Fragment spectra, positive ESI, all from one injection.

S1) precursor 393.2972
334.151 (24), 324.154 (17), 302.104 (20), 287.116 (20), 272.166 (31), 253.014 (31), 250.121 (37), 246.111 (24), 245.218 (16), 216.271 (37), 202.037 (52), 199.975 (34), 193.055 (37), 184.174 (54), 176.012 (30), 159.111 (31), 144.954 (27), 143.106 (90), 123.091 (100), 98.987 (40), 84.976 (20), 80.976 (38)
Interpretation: Unknown. Eluted at 7.2 min.

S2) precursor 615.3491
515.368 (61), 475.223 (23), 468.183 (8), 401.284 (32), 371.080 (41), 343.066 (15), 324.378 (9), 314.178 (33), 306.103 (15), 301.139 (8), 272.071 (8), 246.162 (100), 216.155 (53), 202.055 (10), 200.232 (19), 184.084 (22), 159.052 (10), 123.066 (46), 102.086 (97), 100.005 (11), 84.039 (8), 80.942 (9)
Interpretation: No annotation. Eluted at 7.2 min.

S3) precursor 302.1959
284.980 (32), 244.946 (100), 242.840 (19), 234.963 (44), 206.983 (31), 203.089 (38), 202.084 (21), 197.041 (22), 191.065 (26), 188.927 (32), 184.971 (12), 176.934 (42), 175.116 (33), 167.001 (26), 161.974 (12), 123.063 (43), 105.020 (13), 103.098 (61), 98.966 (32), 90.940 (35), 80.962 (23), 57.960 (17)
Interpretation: Unassigned. Eluted at 7.1 min.

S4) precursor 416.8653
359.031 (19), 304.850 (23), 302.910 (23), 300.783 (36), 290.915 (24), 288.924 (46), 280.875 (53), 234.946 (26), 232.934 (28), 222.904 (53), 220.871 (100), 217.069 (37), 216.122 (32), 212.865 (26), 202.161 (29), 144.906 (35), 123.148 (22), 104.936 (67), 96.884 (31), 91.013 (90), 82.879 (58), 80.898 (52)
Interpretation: Reads as inorganic or metal-containing ion. Estimated probability 0.65. Eluted at 7.0 min.

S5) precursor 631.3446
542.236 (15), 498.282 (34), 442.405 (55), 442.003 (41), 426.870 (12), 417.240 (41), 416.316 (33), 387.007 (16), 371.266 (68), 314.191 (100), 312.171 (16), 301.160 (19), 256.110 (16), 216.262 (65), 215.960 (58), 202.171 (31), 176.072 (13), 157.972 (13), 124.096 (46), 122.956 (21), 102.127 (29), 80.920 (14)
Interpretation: No confident match or formula. Eluted at 6.8 min.

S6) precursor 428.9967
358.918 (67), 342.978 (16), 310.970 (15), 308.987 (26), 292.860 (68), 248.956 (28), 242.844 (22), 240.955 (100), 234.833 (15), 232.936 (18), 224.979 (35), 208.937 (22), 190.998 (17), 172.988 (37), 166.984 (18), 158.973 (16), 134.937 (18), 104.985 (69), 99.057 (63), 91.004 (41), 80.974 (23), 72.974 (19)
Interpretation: Reads as inorganic or metal-containing ion. Estimated probability 0.65. Eluted at 7.1 min.

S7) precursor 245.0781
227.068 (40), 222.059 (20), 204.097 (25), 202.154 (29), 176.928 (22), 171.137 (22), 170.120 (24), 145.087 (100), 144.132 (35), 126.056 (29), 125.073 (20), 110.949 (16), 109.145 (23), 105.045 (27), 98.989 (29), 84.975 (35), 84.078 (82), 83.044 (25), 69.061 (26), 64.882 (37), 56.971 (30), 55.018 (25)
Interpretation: Precursor loses H2O to 227.068. Eluted at 7.1 min.

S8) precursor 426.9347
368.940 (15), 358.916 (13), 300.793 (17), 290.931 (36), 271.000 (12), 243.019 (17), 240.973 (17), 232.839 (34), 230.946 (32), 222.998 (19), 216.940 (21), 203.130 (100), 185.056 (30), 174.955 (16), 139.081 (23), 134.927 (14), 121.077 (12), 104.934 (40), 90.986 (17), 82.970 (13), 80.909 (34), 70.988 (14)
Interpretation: Reads as inorganic or metal-containing ion. Estimated probability 0.65. Eluted at 6.8 min.

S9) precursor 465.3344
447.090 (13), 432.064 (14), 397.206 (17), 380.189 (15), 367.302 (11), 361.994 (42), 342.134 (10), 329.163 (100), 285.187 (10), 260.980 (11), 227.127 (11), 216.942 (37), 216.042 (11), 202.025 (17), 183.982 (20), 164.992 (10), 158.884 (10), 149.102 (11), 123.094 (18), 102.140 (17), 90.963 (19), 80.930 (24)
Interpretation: Tentative composition C26H50KO4+. This ion alone may not settle the call. Some main peaks are unassigned, so the spectrum may be mixed. Eluted at 6.9 min.

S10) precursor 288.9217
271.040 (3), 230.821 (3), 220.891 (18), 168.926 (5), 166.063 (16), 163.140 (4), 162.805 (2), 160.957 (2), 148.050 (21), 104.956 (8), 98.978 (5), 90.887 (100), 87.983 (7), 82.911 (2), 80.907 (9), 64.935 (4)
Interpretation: Reads as inorganic or metal-containing ion. Estimated probability 0.65. Eluted at 7.1 min.

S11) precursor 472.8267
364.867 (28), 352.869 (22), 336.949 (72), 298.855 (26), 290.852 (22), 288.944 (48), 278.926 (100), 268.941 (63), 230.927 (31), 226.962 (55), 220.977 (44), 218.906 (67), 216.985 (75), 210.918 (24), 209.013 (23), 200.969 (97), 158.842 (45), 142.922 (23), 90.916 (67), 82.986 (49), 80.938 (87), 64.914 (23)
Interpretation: Reads as inorganic or metal-containing ion. Estimated probability 0.65. Eluted at 6.9 min.

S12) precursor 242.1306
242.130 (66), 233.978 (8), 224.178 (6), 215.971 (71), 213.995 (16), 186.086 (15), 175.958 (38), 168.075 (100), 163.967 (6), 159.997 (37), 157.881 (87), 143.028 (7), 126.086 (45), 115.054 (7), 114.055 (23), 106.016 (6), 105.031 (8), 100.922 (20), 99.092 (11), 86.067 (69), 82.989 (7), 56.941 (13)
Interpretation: Not annotated. Eluted at 6.8 min.

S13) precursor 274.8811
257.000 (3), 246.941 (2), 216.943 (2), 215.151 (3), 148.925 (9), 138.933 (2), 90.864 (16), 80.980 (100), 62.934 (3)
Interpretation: Reads as inorganic or metal-containing ion. Estimated probability 0.65. Eluted at 7.2 min.

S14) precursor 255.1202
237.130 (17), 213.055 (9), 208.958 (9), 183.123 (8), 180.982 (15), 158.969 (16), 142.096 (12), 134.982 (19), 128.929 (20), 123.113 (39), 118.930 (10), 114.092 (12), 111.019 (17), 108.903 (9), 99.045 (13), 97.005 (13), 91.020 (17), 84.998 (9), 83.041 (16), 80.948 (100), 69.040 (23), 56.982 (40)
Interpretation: Not annotated. Eluted at 6.8 min.

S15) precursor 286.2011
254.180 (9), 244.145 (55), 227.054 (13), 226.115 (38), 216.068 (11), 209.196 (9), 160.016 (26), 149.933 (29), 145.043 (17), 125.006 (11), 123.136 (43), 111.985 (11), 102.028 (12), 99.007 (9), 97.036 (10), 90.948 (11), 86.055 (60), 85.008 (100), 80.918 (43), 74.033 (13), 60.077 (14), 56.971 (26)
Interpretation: Tentative composition C15H28NO4+. Some main peaks are unassigned, so the spectrum may be mixed. Eluted at 7.2 min.

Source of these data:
Species: Homo sapiens
Instrument: Orbitrap Eclipse
Material: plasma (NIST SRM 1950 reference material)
Method: MS/MS in quadrupole linear ion trap
Dataset: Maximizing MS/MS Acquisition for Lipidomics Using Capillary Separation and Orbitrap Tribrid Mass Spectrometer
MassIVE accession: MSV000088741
